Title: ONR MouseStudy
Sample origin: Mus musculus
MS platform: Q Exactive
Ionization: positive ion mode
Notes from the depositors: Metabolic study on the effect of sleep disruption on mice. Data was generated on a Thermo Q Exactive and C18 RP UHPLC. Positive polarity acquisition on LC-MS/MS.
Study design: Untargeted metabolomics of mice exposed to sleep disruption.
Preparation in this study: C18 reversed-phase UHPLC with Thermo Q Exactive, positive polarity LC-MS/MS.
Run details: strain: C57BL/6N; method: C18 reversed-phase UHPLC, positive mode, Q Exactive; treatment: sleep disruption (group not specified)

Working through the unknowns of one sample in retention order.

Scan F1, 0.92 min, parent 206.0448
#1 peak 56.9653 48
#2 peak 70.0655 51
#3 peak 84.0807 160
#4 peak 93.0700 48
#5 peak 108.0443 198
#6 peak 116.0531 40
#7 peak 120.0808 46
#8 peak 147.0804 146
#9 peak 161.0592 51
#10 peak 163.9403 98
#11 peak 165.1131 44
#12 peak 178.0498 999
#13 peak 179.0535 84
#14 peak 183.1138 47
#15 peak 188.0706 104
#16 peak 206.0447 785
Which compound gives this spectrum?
Losses from the precursor: CO to 178.0498. Peaks explained: 178.0498 C9H8NO3+, 108.0443 C6H6NO+. C10H8NO4+; most likely C10H7NO4 as [M+H]+. No structure assigned. Estimated probability 0.74.
Candidates for C10H7NO4 [M+H]+, with the chance of each: 0.18 xanthurenic acid, O=C(O)c1cc(O)c2cccc(O)c2n1; 0.03 (8-hydroxy-4-oxo-1H-quinolin-2-yl) formate, O=COc1cc(=O)c2cccc(O)c2[nH]1; 0.79 something else

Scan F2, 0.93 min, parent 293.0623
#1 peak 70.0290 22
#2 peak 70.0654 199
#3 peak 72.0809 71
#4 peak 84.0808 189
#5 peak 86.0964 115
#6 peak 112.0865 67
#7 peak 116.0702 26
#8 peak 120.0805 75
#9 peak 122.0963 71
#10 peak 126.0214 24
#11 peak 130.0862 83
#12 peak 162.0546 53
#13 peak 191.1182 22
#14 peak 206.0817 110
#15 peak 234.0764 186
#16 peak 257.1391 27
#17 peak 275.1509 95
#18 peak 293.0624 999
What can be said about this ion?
By mass alone: 112.0865 C5H10N3+, 86.0964 C5H12N+, 84.0808 C5H10N+, 72.0809 C4H10N+, 70.0654 C4H8N+. Possible markers: 86.0964 (leucine or isoleucine immonium), 84.0808 (lysine or pipecolate immonium), 70.0654 (proline immonium). No confident formula. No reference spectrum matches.

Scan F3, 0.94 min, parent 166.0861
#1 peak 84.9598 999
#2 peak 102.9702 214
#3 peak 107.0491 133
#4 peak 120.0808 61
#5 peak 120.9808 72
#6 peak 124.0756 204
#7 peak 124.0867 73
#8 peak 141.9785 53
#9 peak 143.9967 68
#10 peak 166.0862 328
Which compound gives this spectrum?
Losses from the precursor: C2H2O to 124.0756. Fragments: 124.0756 C7H10NO+, 107.0491 C7H7O+. Ion formula C9H12NO2+; adduct and structure open. Possibly formed in the source. Much of the strong signal is not assigned to this ion.

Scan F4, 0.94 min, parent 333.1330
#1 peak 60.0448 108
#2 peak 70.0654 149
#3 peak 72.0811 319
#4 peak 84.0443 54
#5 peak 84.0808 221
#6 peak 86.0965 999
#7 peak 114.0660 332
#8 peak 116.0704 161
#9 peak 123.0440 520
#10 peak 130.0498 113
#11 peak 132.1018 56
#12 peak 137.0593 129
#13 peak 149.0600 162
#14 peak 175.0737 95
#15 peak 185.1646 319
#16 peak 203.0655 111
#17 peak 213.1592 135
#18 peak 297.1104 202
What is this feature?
By mass alone: 116.0704 C5H10NO2+, 86.0965 C5H12N+, 84.0808 C5H10N+, 72.0811 C4H10N+, 70.0654 C4H8N+. Possible markers: 86.0965 (leucine or isoleucine immonium), 84.0808 (lysine or pipecolate immonium). No confident formula. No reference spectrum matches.

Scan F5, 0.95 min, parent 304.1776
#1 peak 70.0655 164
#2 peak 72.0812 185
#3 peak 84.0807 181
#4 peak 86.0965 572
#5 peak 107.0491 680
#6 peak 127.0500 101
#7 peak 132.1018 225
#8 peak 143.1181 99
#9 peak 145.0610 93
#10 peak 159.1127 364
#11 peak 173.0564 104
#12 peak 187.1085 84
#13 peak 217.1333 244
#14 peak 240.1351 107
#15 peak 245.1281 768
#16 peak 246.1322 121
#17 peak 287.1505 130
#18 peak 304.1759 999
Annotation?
Losses from the precursor: NH3 to 287.1505. Main product ions: 245.1281 C14H17N2O2+, 107.0491 C7H7O+, 86.0965 C5H12N+. C15H22N5O2+; most likely C15H21N5O2 as [M+H]+. No structure assigned. Estimated probability 0.83.
Candidates for C15H21N5O2 [M+H]+, with the chance of each: 0.48 N=C(N)NCCCC1NC(=O)C(Cc2ccccc2)NC1=O; 0.52 something else

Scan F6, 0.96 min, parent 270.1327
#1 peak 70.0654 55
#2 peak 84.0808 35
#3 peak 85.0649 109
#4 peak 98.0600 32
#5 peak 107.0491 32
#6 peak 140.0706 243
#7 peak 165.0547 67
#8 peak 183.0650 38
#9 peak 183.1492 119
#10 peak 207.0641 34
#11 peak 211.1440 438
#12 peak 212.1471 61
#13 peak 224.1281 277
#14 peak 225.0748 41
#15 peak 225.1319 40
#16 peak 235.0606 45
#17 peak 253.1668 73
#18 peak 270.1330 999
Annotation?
Losses from the precursor: CH2O2 to 224.1281. C13H20NO5+; most likely C13H19NO5 as [M+H]+. No structure assigned. A better scan would help confirm this. Estimated probability 0.72.

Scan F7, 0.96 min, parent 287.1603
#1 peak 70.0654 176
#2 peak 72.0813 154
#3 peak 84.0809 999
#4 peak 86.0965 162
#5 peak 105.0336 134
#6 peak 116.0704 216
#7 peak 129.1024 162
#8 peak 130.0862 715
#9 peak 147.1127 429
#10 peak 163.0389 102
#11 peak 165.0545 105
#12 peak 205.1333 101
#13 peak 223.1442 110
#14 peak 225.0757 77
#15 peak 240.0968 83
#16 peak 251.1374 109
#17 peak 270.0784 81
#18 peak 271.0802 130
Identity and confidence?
Losses from the precursor: CH2O2 + H2O to 223.1442, C8H13NO5 to 84.0809. Fragments: 147.1127 C6H15N2O2+, 130.0862 C6H12NO2+, 116.0704 C5H10NO2+, 84.0809 C5H10N+. C13H23N2O5+; most likely C13H22N2O5 as [M+H]+. No structure assigned. Class: Carboxylic acids and derivatives. Estimated probability 0.74.

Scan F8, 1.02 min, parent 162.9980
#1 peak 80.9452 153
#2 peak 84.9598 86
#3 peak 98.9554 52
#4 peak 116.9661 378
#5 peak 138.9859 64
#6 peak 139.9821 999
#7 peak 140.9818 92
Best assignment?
Reads as inorganic or metal-containing ion. Estimated probability 0.80.

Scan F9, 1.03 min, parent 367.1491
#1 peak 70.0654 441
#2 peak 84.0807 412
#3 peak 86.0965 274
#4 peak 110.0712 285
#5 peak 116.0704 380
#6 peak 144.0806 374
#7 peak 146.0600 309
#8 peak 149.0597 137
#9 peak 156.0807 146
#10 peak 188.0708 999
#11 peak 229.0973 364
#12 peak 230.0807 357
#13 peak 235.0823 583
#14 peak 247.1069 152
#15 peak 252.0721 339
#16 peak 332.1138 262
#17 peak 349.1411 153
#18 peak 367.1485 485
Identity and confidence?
Losses from the precursor: H2O + NH3 to 332.1138. Fragment formulas: 235.0823 C9H15O7+, 188.0708 C11H10NO2+. Tentatively 1-beta-D-Glucopyranosyl-L-tryptophan, NC(Cc1cn(C2OC(CO)C(O)C(O)C2O)c2ccccc12)C(=O)O or a related isomer (C17H22N2O7, [M+H]+). Estimated probability 0.68.
Candidates for C17H22N2O7 [M+H]+, with the chance of each: 0.20 1-beta-D-Glucopyranosyl-L-tryptophan, NC(Cc1cn(C2OC(CO)C(O)C(O)C2O)c2ccccc12)C(=O)O; 0.07 Tryptophan 2-C-mannoside, NC(Cc1c(C2OC(CO)C(O)C(O)C2O)[nH]c2ccccc12)C(=O)O; 0.73 something else

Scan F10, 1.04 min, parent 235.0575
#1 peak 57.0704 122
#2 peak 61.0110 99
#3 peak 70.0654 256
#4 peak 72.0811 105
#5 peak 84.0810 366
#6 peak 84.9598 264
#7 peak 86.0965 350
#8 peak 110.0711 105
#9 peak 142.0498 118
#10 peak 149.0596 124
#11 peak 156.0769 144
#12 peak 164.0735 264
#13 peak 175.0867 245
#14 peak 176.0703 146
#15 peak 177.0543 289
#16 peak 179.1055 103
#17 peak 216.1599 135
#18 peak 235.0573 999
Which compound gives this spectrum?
By mass alone: 142.0498 C6H8NO3+, 86.0965 C5H12N+, 84.0810 C5H10N+, 70.0654 C4H8N+, 57.0704 C4H9+. Possible markers: 86.0965 (leucine or isoleucine immonium), 84.0810 (lysine or pipecolate immonium), 70.0654 (proline immonium). No confident formula. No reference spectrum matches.

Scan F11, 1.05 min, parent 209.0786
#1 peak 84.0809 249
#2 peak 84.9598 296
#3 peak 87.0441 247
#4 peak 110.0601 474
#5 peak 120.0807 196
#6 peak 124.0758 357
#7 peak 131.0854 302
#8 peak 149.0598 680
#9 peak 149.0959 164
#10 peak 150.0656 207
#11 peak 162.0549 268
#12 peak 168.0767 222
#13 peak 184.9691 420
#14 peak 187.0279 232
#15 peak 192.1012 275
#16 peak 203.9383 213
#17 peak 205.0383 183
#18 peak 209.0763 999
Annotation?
By mass alone: 87.0441 C4H7O2+. No confident formula. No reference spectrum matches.

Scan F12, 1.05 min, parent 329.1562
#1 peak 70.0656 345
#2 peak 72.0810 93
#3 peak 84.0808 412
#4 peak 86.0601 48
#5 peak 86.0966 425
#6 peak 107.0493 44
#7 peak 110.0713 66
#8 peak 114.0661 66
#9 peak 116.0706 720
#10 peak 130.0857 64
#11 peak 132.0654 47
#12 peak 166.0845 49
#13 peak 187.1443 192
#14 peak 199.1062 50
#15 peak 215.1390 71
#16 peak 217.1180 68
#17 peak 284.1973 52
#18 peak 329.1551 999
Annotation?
By mass alone: 116.0706 C5H10NO2+, 86.0966 C5H12N+, 84.0808 C5H10N+, 72.0810 C4H10N+, 70.0656 C4H8N+. Possible markers: 86.0966 (leucine or isoleucine immonium), 84.0808 (lysine or pipecolate immonium), 70.0656 (proline immonium). No confident formula. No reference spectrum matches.

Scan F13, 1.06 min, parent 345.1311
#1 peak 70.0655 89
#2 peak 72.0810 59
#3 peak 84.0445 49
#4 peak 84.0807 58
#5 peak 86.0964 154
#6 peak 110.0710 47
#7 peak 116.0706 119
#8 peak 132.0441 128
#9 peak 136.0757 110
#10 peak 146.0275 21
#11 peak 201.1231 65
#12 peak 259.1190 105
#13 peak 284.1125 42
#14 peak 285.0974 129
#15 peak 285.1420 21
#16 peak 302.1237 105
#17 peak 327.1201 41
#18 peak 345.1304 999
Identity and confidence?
Losses from the precursor: H2O to 327.1201. By mass alone: 116.0706 C5H10NO2+, 86.0964 C5H12N+, 84.0807 C5H10N+, 72.0810 C4H10N+, 70.0655 C4H8N+. Possible markers: 86.0964 (leucine or isoleucine immonium), 84.0807 (lysine or pipecolate immonium), 70.0655 (proline immonium). Ranked ion formulas (unconfirmed): C14H21N2O8+, score 0.13. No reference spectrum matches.

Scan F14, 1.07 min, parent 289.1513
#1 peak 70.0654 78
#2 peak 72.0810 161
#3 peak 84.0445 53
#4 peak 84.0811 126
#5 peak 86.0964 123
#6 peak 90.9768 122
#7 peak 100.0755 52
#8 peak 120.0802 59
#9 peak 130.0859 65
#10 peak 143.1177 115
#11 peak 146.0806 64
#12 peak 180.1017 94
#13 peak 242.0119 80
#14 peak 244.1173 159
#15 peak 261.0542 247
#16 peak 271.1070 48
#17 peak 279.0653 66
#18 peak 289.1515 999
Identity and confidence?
C14H22N2NaO3+; most likely C14H22N2O3 as [M+Na]+. No structure assigned. Class: Phenols. Another ion of the same compound would help confirm this. Estimated probability 0.89.

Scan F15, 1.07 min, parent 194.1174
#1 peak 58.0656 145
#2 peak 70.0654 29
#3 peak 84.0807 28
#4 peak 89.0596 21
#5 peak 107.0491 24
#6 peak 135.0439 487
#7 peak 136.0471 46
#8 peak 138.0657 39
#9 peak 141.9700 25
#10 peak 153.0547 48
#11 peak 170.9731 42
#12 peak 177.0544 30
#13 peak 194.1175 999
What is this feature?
Losses from the precursor: C3H9N to 135.0439. Assigned ions: 135.0439 C8H7O2+, 84.0807 C5H10N+, 70.0654 C4H8N+, 58.0656 C3H8N+. Tentatively (4-carboxyphenyl)methyl-trimethylazanium, C[N+](C)(C)Cc1ccc(C(=O)O)cc1 (C11H16NO2, [M]+). Estimated probability 0.52.
Candidates for C11H16NO2 [M]+, with the chance of each: 0.52 (4-carboxyphenyl)methyl-trimethylazanium, C[N+](C)(C)Cc1ccc(C(=O)O)cc1; 0.06 (3-carboxyphenyl)methyl-trimethylazanium, C[N+](C)(C)Cc1cccc(C(=O)O)c1; 0.42 something else

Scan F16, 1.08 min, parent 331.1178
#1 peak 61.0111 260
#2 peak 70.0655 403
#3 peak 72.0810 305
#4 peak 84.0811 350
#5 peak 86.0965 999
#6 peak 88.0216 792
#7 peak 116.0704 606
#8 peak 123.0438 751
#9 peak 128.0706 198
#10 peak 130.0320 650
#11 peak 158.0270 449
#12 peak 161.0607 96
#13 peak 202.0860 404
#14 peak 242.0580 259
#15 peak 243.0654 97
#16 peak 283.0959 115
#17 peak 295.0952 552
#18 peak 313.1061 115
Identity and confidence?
Losses from the precursor: H2O to 313.1061. By mass alone: 116.0704 C5H10NO2+, 86.0965 C5H12N+, 84.0811 C5H10N+, 72.0810 C4H10N+, 70.0655 C4H8N+. Possible markers: 86.0965 (leucine or isoleucine immonium), 84.0811 (lysine or pipecolate immonium), 70.0655 (proline immonium). No confident formula. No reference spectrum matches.

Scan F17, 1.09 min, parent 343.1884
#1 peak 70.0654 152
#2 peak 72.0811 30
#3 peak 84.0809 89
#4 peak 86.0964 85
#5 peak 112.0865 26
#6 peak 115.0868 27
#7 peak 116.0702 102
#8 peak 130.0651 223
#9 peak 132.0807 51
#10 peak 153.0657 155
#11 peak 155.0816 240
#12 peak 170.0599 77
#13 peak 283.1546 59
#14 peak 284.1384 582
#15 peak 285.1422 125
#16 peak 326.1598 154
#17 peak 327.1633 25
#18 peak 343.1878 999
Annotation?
Assigned ions: 284.1384 C16H18N3O2+, 155.0816 C7H11N2O2+, 153.0657 C7H9N2O2+, 130.0651 C9H8N+. Tentatively NC(N)=NCCCC1NC(=O)C(Cc2c[nH]c3ccccc23)NC1=O or a related isomer (C17H22N6O2, [M+H]+). Class: Indoles and derivatives. Estimated probability 0.53.
Candidates for C17H22N6O2 [M+H]+, with the chance of each: 0.53 NC(N)=NCCCC1NC(=O)C(Cc2c[nH]c3ccccc23)NC1=O; 0.47 something else

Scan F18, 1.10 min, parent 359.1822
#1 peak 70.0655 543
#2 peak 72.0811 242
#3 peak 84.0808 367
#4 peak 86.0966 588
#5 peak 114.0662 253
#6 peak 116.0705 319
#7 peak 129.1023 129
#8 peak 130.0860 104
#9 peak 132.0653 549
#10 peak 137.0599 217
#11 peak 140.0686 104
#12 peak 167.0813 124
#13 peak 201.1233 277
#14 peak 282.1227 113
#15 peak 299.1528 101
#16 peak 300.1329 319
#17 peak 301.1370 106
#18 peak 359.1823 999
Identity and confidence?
By mass alone: 132.0653 C5H10NO3+, 116.0705 C5H10NO2+, 86.0966 C5H12N+, 84.0808 C5H10N+, 70.0655 C4H8N+. Possible markers: 86.0966 (leucine or isoleucine immonium), 84.0808 (lysine or pipecolate immonium), 70.0655 (proline immonium). No confident formula. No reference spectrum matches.

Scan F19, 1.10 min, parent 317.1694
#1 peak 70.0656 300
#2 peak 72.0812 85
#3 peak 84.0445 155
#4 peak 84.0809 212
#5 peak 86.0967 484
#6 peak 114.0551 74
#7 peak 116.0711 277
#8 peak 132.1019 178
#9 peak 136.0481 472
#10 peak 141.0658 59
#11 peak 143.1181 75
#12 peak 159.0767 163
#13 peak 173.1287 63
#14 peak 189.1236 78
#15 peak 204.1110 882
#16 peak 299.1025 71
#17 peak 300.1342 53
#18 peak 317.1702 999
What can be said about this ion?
Assigned ions: 116.0711 C5H10NO2+, 86.0967 C5H12N+, 84.0809 C5H10N+, 70.0656 C4H8N+. Ion formula probably C14H25N2O6+. Estimated probability 0.50.

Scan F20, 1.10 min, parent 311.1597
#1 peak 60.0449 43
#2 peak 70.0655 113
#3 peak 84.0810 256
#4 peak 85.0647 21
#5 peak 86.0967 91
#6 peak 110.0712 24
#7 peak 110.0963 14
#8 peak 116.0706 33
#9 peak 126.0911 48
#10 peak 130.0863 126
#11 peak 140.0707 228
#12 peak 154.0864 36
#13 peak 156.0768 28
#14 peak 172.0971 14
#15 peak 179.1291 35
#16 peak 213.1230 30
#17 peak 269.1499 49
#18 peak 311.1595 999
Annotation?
Losses from the precursor: C2H2O to 269.1499. Assigned ions: 269.1499 C13H21N2O4+, 140.0707 C7H10NO2+, 130.0863 C6H12NO2+, 86.0967 C5H12N+, 84.0810 C5H10N+, 70.0655 C4H8N+. C15H23N2O5+; most likely C15H22N2O5 as [M+H]+. No structure assigned. Class: Carboxylic acids and derivatives. Estimated probability 0.71.

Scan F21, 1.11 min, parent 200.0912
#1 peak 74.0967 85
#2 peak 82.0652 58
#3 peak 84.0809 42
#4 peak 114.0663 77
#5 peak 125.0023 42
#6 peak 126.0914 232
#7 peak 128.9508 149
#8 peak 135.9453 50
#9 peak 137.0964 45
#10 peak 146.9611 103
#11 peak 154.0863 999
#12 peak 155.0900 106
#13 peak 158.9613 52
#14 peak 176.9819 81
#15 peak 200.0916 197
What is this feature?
Losses from the precursor: CH2O2 to 154.0863, C2H2O3 to 126.0914. Fragment formulas: 154.0863 C8H12NO2+, 126.0914 C7H12NO+. C9H14NO4+; most likely C9H13NO4 as [M+H]+. No structure assigned. Estimated probability 0.72.
Candidates for C9H13NO4 [M+H]+, with the chance of each: 0.12 4-(2,6-dioxopiperidin-1-yl)butanoic acid, O=C(O)CCCN1C(=O)CCCC1=O; 0.88 something else

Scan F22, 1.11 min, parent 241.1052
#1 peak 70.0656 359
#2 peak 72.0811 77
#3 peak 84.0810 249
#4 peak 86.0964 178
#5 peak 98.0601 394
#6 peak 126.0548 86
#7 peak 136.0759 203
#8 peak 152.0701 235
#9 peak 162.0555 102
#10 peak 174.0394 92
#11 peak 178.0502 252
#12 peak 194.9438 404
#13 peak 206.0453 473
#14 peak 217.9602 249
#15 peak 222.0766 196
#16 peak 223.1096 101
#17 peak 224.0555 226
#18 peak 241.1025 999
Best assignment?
By mass alone: 136.0759 C8H10NO+, 86.0964 C5H12N+, 84.0810 C5H10N+, 72.0811 C4H10N+, 70.0656 C4H8N+. Possible markers: 136.0759 (tyrosine immonium), 86.0964 (leucine or isoleucine immonium), 84.0810 (lysine or pipecolate immonium). No confident formula. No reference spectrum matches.

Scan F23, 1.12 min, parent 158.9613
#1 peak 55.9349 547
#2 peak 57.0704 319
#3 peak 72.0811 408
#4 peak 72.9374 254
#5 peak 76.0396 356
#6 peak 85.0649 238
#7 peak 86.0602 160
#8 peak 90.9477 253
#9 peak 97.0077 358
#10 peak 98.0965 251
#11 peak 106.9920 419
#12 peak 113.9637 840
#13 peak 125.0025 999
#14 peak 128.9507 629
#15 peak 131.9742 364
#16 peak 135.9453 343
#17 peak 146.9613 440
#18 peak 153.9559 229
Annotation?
Reads as inorganic or metal-containing ion. Estimated probability 0.80.

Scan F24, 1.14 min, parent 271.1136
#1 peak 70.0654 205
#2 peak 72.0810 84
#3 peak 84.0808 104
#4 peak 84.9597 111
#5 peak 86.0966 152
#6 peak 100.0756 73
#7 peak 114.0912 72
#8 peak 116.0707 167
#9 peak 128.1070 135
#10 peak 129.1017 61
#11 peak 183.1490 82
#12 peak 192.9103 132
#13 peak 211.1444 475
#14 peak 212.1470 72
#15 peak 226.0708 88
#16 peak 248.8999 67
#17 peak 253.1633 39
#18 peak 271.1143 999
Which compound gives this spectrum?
Reads as inorganic or metal-containing ion. A better scan would help confirm this. Estimated probability 0.71.

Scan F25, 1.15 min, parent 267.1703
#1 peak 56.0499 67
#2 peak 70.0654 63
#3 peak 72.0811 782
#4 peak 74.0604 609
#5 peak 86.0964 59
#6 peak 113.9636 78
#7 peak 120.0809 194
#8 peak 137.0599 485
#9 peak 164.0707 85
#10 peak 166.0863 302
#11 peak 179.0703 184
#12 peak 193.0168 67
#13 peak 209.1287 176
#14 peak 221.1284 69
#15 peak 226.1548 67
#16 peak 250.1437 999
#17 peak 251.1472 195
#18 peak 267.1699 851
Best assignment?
Losses from the precursor: NH3 to 250.1437. Assigned ions: 250.1437 C14H20NO3+, 137.0599 C8H9O2+, 74.0604 C3H8NO+, 72.0811 C4H10N+. Tentatively COc1cc(CCC(=O)NCCCCN)ccc1O (C14H22N2O3, [M+H]+). Class: Phenols. Estimated probability 0.50.
Candidates for C14H22N2O3 [M+H]+, with the chance of each: 0.50 COc1cc(CCC(=O)NCCCCN)ccc1O; 0.04 COc1ccc(CCC(=O)NCCCCN)cc1O (in silico); 0.46 something else
